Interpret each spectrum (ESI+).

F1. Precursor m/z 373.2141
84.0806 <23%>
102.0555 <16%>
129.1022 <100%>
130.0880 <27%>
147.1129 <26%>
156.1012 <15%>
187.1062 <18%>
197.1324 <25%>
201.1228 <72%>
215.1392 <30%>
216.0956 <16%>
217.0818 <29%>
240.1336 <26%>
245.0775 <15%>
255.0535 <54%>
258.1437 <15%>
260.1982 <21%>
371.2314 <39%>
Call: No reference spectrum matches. No confident formula. Fragments with one fitting formula: 147.1129 C6H15N2O2+, 129.1022 C6H13N2O+, 102.0555 C4H8NO2+, 84.0806 C5H10N+. Observed at 0.6 min.

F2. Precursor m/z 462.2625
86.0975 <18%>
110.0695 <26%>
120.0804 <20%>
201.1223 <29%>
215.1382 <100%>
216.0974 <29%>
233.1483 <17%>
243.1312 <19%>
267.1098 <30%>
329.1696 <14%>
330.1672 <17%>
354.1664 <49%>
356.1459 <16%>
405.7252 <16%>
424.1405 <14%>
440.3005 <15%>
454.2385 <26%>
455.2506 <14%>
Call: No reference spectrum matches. No confident formula. Fragments with one fitting formula: 120.0804 C8H10N+. Observed at 3.1 min.

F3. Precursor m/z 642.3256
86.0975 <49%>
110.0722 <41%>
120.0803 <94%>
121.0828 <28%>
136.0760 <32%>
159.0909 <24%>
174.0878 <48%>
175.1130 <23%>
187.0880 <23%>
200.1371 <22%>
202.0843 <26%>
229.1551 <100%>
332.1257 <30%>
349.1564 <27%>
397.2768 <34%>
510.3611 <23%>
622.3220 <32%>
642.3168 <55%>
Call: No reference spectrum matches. No confident formula. Fragments with one fitting formula: 159.0909 C10H11N2+, 136.0760 C8H10NO+, 120.0803 C8H10N+. Observed at 4.5 min.

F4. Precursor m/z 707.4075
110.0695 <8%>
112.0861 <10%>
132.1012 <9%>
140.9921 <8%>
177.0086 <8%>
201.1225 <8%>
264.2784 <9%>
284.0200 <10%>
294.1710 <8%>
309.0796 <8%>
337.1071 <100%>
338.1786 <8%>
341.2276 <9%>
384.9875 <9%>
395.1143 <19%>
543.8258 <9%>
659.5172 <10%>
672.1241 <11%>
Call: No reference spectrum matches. No confident formula. Fragments with one fitting formula: 112.0861 C5H10N3+. Observed at 6.3 min.

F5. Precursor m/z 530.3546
81.0716 <8%>
104.1082 <27%>
146.9847 <10%> = C4H4O4P+
149.1277 <6%>
195.0035 <10%>
201.1183 <7%>
206.0521 <6%>
235.1170 <6%>
252.2787 <6%>
264.2625 <6%>
339.2839 <10%>
342.2993 <6%> = C20H40NO3+
365.3029 <6%>
471.2832 <100%> = C23H45NaO6P+
472.2882 <12%>
474.3008 <6%>
485.2538 <7%>
486.2622 <10%>
Call: Best ion formula, uncertain: C26H54NNaO6P+. This scan alone may not settle the call. Observed at 7.0 min.

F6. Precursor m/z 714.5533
184.0724 <100%>
185.0822 <9%>
325.2730 <7%> = C20H37O3+
337.2717 <24%>
339.2797 <11%>
542.4846 <10%>
573.4906 <4%>
573.5309 <8%>
574.4957 <5%>
575.5496 <9%>
577.5090 <8%>
577.5399 <6%> = C33H74N2O3P+
666.4788 <12%>
667.4819 <5%>
703.5788 <8%>
705.5883 <4%>
712.5188 <5%>
Call: Best ion formula, uncertain: C39H77N3O6P+. Observed at 9.9 min.

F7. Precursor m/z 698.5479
95.0858 <7%> = C7H11+
107.0854 <5%> = C8H11+
109.1009 <5%> = C8H13+
121.0977 <7%>
166.0648 <5%> = C12H8N+
184.0726 <86%>
262.2547 <11%>
264.2713 <7%>
265.2567 <7%>
266.2785 <11%>
279.2753 <11%>
280.1075 <5%>
313.2730 <5%> = C19H37O3+
339.2888 <100%> = C21H39O3+
355.0692 <5%>
364.2589 <19%> = C18H39NO4P+
514.4531 <9%>
561.5228 <15%> = C37H69O3+
Call: Best ion formula, uncertain: C40H77NO6P+. Observed at 10.3 min.

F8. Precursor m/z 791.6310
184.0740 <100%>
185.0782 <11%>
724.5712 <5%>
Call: Best ion formula, uncertain: C44H89NO8P+. The selected precursor is its M+1 isotope peak. Observed at 11.3 min.

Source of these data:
Source: Homo sapiens
MS platform: maXis
Method: Bruker maXis Impact II, C18 reversed-phase LC-MS/MS
Extract: ethyl acetate and methanol
Material: sputum
Clinical group: cystic fibrosis
Project: Longitudinal CF Sputum Samples
Keywords: Cystic Fibrosis
MassIVE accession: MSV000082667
